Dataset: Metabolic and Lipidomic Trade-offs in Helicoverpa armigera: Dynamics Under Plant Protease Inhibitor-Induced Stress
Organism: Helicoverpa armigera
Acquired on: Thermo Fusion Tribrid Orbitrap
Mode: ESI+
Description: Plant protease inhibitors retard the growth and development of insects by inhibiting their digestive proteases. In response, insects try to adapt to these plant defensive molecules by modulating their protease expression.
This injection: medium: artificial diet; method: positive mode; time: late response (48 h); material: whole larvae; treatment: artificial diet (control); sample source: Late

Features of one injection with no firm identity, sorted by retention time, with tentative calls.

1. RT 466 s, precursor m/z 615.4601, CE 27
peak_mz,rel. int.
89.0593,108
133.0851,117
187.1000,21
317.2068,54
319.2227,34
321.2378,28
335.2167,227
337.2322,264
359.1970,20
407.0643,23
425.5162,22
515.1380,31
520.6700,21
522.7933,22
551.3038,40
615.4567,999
Tentative composition C36H64NaO6+.
Annotated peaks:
  317.2068: C18H30NaO3+
  319.2227: C18H32NaO3+
  321.2378: C18H34NaO3+
  335.2167: C18H32NaO4+
  337.2322: C18H34NaO4+
  615.4567: precursor

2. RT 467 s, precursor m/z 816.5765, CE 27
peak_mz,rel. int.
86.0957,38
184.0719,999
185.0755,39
Tentative composition C44H83NO10P+. Likely class: Glycerophospholipids.
Annotated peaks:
  184.0719: C5H15NO4P+

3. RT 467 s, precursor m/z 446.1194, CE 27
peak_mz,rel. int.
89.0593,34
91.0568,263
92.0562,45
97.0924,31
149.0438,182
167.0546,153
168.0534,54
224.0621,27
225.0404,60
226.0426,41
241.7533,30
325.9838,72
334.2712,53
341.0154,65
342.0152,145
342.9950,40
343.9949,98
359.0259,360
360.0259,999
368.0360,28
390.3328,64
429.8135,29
Likely siloxane background ion. This scan alone may not settle the call.

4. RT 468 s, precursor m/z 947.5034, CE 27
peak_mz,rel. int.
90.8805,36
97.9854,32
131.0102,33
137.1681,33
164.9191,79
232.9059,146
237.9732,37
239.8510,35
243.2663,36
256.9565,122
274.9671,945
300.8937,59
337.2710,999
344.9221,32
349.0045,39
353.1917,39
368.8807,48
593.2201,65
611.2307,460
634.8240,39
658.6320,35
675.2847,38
[M+Na]+ of C45H82O15P2; a weak lead is CCCCCC=CCC=CCCCCCCCC(=O)OCC(O)COP(=O)(O)OCC(O)COP(=O)(O)OCC(O)COC(=O)CCCCCCCC=CCC=CCCCCC or something close to it.
Annotated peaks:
  256.9565: C3H8NaO8P2+
  274.9671: C3H10NaO9P2+
  337.2710: C21H37O3+
  593.2201: C24H44NaO11P2+
  611.2307: C24H46NaO12P2+
Candidates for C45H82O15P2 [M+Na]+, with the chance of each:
  CCCCCC=CCC=CCCCCCCCC(=O)OCC(O)COP(=O)(O)OCC(O)COP(=O)(O)OCC(O)COC(=O)CCCCCCCC=CCC=CCCCCC (0.65)
  other (0.35)

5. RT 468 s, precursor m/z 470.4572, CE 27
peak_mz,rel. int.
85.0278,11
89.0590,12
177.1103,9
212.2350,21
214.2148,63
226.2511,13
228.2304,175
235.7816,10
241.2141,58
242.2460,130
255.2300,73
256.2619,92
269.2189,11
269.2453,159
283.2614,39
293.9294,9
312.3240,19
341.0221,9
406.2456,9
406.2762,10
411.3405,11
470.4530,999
A weak lead: Cer 29:0;O2, C29H59NO3, [M+H]+.
Annotated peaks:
  85.0278: C4H5O2+
  212.2350: C14H30N+
  214.2148: C13H28NO+
  226.2511: C15H32N+
  228.2304: C14H30NO+
  241.2141: C15H29O2+
  242.2460: C15H32NO+
  255.2300: C16H31O2+
  256.2619: C16H34NO+
  269.2453: C17H33O2+
  283.2614: C18H35O2+
  312.3240: C20H42NO+
  470.4530: precursor

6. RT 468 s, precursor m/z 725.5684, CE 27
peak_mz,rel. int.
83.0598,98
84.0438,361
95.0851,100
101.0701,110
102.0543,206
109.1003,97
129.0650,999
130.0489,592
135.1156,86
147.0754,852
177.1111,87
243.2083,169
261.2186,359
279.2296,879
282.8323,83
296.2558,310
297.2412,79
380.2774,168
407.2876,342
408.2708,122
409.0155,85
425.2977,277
Candidate ion formulas, none certain: C41H77N2O8+, score 0.75. Under C41H77N2O8+: fragments: 425.2977 C23H41N2O5+, 408.2708 C23H38NO5+, 407.2876 C23H39N2O4+, 380.2774 C22H38NO4+, 297.2412 C18H33O3+, 296.2558 C18H34NO2+, 279.2296 C18H31O2+, 243.2083 C18H27+, 147.0754 C5H11N2O3+, 135.1156 C10H15+, 130.0489 C5H8NO3+, 129.0650 C5H9N2O2+, 109.1003 C8H13+, 102.0543 C4H8NO2+, 101.0701 C4H9N2O+, 95.0851 C7H11+, 84.0438 C4H6NO+, 83.0598 C4H7N2+.

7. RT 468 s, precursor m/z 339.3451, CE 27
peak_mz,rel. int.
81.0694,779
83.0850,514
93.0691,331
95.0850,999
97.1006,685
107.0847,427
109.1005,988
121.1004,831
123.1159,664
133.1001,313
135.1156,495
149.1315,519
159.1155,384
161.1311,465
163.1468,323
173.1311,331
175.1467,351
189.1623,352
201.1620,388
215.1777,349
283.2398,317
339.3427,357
A weak lead: FA 22:1 amide, C22H43NO, [M+H]+. The selected precursor is its M+1 isotope peak. The spectrum may be mixed.

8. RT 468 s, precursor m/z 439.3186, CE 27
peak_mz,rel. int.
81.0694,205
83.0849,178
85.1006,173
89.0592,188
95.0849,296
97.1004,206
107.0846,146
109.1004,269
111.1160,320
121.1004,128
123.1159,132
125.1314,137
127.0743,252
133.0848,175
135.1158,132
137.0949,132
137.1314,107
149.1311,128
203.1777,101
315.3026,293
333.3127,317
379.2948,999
Tentative composition C27H44NaO3+. Likely class: Prenol lipids. This scan alone may not settle the call.
Annotated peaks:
  81.0694: C6H9+
  83.0849: C6H11+
  85.1006: C6H13+
  95.0849: C7H11+
  97.1004: C7H13+
  107.0846: C8H11+
  109.1004: C8H13+
  111.1160: C8H15+
  121.1004: C9H13+
  123.1159: C9H15+
  125.1314: C9H17+
  127.0743: C7H11O2+
  135.1158: C10H15+
  137.0949: C9H13O+
  137.1314: C10H17+
  149.1311: C11H17+
  203.1777: C15H23+
  315.3026: C23H39+
  333.3127: C23H41O+
  379.2948: C25H40NaO+ loss of C2H4O2

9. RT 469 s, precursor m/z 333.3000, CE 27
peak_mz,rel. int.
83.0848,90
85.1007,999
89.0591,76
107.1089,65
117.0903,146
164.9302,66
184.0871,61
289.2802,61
[M+H]+ of C19H40O4; a weak lead is 2-[2-(2-tridecoxyethoxy)ethoxy]ethanol, CCCCCCCCCCCCCOCCOCCOCCO or something close to it.
Annotated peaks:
  83.0848: C6H11+
  85.1007: C6H13+
  117.0903: C6H13O2+
Candidates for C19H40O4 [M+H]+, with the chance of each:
  1-[1-(1-decoxypropan-2-yloxy)propan-2-yloxy]propan-2-ol, CCCCCCCCCCOCC(C)OCC(C)OCC(C)O (0.26)
  2-[2-(2-tridecoxyethoxy)ethoxy]ethanol, CCCCCCCCCCCCCOCCOCCOCCO (0.11)
  CC(CO)OCC(C)OCC(C)OC(C)(C)C(C)CC(C)(C)C (0.03)
  other (0.60)

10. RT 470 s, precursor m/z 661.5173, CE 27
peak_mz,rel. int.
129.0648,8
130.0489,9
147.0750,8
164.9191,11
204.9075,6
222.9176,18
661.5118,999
Tentative composition C39H69N2O6+. This scan alone may not settle the call.

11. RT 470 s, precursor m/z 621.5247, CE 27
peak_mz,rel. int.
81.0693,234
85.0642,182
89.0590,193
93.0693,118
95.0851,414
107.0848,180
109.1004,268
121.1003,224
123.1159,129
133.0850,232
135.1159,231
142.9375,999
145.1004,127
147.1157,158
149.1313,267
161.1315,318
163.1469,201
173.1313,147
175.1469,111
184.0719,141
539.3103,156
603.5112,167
Losses from the precursor: H2O to 603.5112. By mass alone: 173.1313 C13H17+, 163.1469 C12H19+, 161.1315 C12H17+, 149.1313 C11H17+, 147.1157 C11H15+, 145.1004 C11H13+, 135.1159 C10H15+, 133.0850 C6H13O3+, 123.1159 C9H15+, 121.1003 C9H13+, 109.1004 C8H13+, 107.0848 C8H11+, 95.0851 C7H11+, 93.0693 C7H9+, 89.0590 C4H9O2+, 85.0642 C5H9O+, 81.0693 C6H9+.

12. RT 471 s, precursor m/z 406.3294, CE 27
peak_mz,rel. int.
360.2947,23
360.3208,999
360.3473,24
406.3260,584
The ion is C23H45NNaO3+. This scan alone may not settle the call.
Annotated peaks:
  360.3208: C22H43NNaO+ loss of CH2O2
  406.3260: precursor
Candidates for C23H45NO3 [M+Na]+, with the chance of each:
  Serinolamide A, CCCCCCCCCCCCCC=CCCC(=O)N(C)C(CO)COC (0.21)
  11-(dodecanoylamino)undecanoic acid, CCCCCCCCCCCC(=O)NCCCCCCCCCCC(=O)O (0.03)
  other (0.76)

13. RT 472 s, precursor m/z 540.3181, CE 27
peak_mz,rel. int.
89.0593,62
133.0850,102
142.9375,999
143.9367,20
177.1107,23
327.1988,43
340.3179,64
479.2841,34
By mass alone: 133.0850 C6H13O3+, 89.0593 C4H9O2+.

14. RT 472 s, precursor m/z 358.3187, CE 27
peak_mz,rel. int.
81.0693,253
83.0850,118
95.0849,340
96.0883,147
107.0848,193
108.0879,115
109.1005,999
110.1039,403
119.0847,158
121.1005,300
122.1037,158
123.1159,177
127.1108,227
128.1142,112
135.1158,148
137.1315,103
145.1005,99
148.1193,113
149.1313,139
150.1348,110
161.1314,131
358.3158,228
The ion is C25H41O+. The selected precursor is its M+1 isotope peak.

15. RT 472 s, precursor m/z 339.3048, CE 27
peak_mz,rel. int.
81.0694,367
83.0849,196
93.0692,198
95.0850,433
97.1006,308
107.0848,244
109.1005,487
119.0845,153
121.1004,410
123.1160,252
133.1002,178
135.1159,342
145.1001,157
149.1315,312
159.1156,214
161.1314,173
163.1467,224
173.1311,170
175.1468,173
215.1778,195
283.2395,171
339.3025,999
Tentative composition C25H39+.
Annotated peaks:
  81.0694: C6H9+
  83.0849: C6H11+
  93.0692: C7H9+
  95.0850: C7H11+
  97.1006: C7H13+
  107.0848: C8H11+
  109.1005: C8H13+
  119.0845: C9H11+
  121.1004: C9H13+
  123.1160: C9H15+
  133.1002: C10H13+
  135.1159: C10H15+
  145.1001: C11H13+
  149.1315: C11H17+
  159.1156: C12H15+
  161.1314: C12H17+
  163.1467: C12H19+
  173.1311: C13H17+
  175.1468: C13H19+
  215.1778: C16H23+
  283.2395: C21H31+ loss of C4H8
  339.3025: precursor
Candidates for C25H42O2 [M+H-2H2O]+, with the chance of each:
  CC(=CCCC(C)C1CCC2(C)CC3(O)C(C)CCC3C(C)=CCC12)CO (0.11)
  CC(=CCCC(C)C1(O)CCC(C)=CCC=C(C)CCC=C(C)CC1)CO (0.04)
  other (0.85)

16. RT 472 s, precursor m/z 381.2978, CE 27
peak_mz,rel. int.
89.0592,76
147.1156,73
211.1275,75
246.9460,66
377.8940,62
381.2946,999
The ion is C21H42NaO4+. This ion alone may not settle the call.

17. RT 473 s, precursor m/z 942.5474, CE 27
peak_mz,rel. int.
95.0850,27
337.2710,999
Tentative composition C45H86NO15P2+. This ion alone may not settle the call.
Annotated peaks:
  337.2710: C21H37O3+

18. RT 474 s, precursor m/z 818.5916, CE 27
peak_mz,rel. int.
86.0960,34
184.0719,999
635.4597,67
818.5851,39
Probably PC 36:2;O2, C44H84NO10P, as [M+H]+.
Annotated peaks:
  184.0719: C5H15NO4P+
  635.4597: C34H68O8P+
  818.5851: precursor

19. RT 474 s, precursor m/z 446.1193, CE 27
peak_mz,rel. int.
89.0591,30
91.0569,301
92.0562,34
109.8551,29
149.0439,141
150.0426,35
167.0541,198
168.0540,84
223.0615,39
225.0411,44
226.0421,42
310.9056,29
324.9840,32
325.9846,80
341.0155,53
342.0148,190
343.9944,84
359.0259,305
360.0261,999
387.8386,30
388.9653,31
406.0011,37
Likely siloxane background ion.

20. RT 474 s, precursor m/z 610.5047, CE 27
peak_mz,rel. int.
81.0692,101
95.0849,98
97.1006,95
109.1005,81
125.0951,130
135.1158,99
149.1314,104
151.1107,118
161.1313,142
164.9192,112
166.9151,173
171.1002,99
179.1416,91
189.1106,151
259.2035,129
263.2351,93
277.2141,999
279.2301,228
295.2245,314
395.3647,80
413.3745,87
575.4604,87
C36H68NO6+; most likely C36H64O6 as [M+NH4]+. No structure assigned.
Annotated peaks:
  81.0692: C6H9+
  95.0849: C7H11+
  97.1006: C7H13+
  109.1005: C8H13+
  125.0951: C8H13O+
  135.1158: C10H15+
  149.1314: C11H17+
  151.1107: C10H15O+
  161.1313: C12H17+
  171.1002: C9H15O3+
  179.1416: C12H19O+
  189.1106: C9H17O4+
  259.2035: C18H27O+
  263.2351: C18H31O+
  277.2141: C18H29O2+
  279.2301: C18H31O2+
  295.2245: C18H31O3+

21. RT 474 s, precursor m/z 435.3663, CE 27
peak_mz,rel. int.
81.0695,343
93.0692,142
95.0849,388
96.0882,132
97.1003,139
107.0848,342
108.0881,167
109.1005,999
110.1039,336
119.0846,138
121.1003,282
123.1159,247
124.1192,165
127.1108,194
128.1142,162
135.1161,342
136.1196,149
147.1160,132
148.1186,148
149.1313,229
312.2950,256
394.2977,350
C27H48NO3+; most likely C27H44O3 as [M+NH4]+. No structure assigned. The selected precursor is its M+1 isotope peak.

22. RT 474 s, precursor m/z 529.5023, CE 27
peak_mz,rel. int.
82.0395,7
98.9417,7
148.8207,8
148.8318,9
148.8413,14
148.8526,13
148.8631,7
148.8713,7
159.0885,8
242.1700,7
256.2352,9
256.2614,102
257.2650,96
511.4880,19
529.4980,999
The ion is C32H66NO4+. The selected precursor is its M+1 isotope peak.
